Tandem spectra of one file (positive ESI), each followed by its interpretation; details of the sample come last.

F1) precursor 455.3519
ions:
- {mz: 285.2410, intensity: 100}
- {mz: 261.1855, intensity: 36, label: "C17H25O2+ (loss of C13H22O)"}
- {mz: 95.0845, intensity: 35, label: "C7H11+"}
- {mz: 135.1164, intensity: 18, label: "C10H15+"}
- {mz: 107.0858, intensity: 17, label: "C8H11+"}
- {mz: 286.2459, intensity: 16}
- {mz: 163.1475, intensity: 15, label: "C12H19+"}
- {mz: 243.1750, intensity: 15}
- {mz: 189.1621, intensity: 14}
- {mz: 215.1797, intensity: 13, label: "C16H23+"}
- {mz: 289.2165, intensity: 13, label: "C19H29O2+ (loss of C11H18O)"}
- {mz: 161.1313, intensity: 12, label: "C12H17+"}
- {mz: 81.0705, intensity: 12, label: "C6H9+"}
- {mz: 149.1326, intensity: 12, label: "C11H17+"}
Best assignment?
Ion formula C30H47O3+; adduct and structure open. It comes off at 6.6 min.
Structure candidates, most likely first: 0.07 Betulonic acid, C=C(C)C1CCC2(C(=O)O)CCC3(C)C(CCC4C5(C)CCC(=O)C(C)(C)C5CCC43C)C12 as [M+H]+; 0.07 Maslinic acid, CC1(C)CCC2(C(=O)O)CCC3(C)C(=CCC4C5(C)CC(O)C(O)C(C)(C)C5CCC43C)C2C1 as [M+H-H2O]+; 0.05 3alpha-hydroxyolean-11,13(18)-dien-28-oic acid, CC1(C)CCC2(C(=O)O)CCC3(C)C(=C2C1)C=CC1C2(C)CCC(O)C(C)(C)C2CCC13C as [M+H]+; 0.05 3-Hydroxy-11-ursen-28,13-olide, CC1CCC23CCC4(C)C5(C)CCC6C(C)(C)C(O)CCC6(C)C5C=CC4(OC2=O)C3C1C as [M+H]+; 0.04 glycyrrhetaldehyde, CC1(C=O)CCC2(C)CCC3(C)C(=CC(=O)C4C5(C)CCC(O)C(C)(C)C5CCC43C)C2C1 as [M+H]+; 0.72 none of these

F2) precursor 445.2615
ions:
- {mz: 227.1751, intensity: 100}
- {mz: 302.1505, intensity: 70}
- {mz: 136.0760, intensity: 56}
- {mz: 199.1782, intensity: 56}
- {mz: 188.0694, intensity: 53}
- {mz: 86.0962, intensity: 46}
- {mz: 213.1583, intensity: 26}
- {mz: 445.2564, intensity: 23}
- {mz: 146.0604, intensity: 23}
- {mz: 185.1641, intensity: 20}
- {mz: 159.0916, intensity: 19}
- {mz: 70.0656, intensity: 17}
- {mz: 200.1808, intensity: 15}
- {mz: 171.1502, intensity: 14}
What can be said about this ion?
Small ions: 159.0916 C10H11N2+, 86.0962 C5H12N+. Often a marker: 159.0916 (tryptophan immonium), 86.0962 (leucine or isoleucine immonium); isomers are possible. Formula: undetermined. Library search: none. It comes off at 4.7 min.

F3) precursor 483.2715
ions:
- {mz: 311.2579, intensity: 100, label: "C19H35O3+ (loss of C3H9O6P)"}
- {mz: 155.0093, intensity: 18, label: "C3H8O5P+"}
- {mz: 312.2610, intensity: 17}
- {mz: 173.0189, intensity: 9}
- {mz: 121.0984, intensity: 8}
- {mz: 98.9849, intensity: 8, label: "H4O4P+"}
- {mz: 123.1198, intensity: 6}
- {mz: 237.2256, intensity: 6}
- {mz: 95.0845, intensity: 5, label: "C7H11+"}
- {mz: 111.1190, intensity: 5}
- {mz: 185.1308, intensity: 5}
- {mz: 109.1014, intensity: 4, label: "C8H13+"}
- {mz: 173.0962, intensity: 4, label: "C12H13O+"}
- {mz: 107.0852, intensity: 4, label: "C8H11+"}
Which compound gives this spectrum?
Ion C22H44O9P+, likely [M+H]+ of C22H43O9P; structure open. A better scan would help confirm this. It comes off at 6.8 min.

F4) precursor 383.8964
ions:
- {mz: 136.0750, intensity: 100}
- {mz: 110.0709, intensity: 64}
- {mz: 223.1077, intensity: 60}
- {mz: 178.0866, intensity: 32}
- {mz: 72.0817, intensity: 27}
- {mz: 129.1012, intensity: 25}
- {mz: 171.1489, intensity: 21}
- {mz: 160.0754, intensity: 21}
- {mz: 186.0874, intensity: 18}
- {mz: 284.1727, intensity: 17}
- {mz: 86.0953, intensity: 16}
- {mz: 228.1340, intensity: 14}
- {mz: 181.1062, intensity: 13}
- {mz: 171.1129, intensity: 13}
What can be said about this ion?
Small ions: 171.1489 C9H19N2O+, 171.1129 C8H15N2O2+, 110.0709 C5H8N3+. Often a marker: 110.0709 (histidine immonium); isomers are possible. Formula: undetermined. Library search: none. It comes off at 3.4 min.

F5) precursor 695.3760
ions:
- {mz: 215.1394, intensity: 100, label: "C10H19N2O3+"}
- {mz: 187.1438, intensity: 49, label: "C9H19N2O2+"}
- {mz: 368.1611, intensity: 33}
- {mz: 328.2227, intensity: 31, label: "C16H30N3O4+"}
- {mz: 228.1344, intensity: 24, label: "C10H18N3O3+"}
- {mz: 136.0759, intensity: 23, label: "C8H10NO+"}
- {mz: 249.1581, intensity: 23, label: "C12H19N5O+•"}
- {mz: 200.1401, intensity: 21}
- {mz: 369.1667, intensity: 18, label: "C18H21N6O3+"}
- {mz: 355.1755, intensity: 17}
- {mz: 425.2744, intensity: 17, label: "C21H37N4O5+"}
- {mz: 120.0808, intensity: 16, label: "C8H10N+"}
- {mz: 205.0982, intensity: 15}
- {mz: 302.1011, intensity: 14, label: "C16H16NO5+"}
Annotation?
Tentative composition C36H51N6O8+. It comes off at 4.3 min.

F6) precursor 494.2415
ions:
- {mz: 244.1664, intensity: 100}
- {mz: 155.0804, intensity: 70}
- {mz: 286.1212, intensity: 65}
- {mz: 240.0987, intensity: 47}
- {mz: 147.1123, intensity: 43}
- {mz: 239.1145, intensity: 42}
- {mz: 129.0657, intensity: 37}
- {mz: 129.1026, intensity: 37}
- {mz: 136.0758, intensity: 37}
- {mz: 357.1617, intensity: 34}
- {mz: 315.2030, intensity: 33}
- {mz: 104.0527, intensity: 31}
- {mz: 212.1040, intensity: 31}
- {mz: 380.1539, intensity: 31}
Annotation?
Small ions: 147.1123 C6H15N2O2+, 136.0758 C8H10NO+, 129.1026 C6H13N2O+, 129.0657 C5H9N2O2+. Often a marker: 136.0758 (tyrosine immonium); isomers are possible. Formula: undetermined. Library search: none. It comes off at 3.2 min.

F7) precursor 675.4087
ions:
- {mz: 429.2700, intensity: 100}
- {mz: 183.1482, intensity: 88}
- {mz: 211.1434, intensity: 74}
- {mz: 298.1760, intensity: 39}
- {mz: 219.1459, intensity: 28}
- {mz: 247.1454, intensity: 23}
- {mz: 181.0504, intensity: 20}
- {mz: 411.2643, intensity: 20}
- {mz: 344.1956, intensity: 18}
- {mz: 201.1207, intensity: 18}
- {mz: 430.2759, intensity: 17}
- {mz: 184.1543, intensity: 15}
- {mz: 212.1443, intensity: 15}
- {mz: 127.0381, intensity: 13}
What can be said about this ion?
Formula: undetermined. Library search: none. It comes off at 4.6 min.

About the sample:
Organism: Acinonyx jubatus
Mass spectrometer: maXis
Preparation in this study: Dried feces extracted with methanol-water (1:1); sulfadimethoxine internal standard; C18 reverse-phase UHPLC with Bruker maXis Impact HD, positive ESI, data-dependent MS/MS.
Run details: method: C18 positive ESI maXis; material: feces; health: healthy
Data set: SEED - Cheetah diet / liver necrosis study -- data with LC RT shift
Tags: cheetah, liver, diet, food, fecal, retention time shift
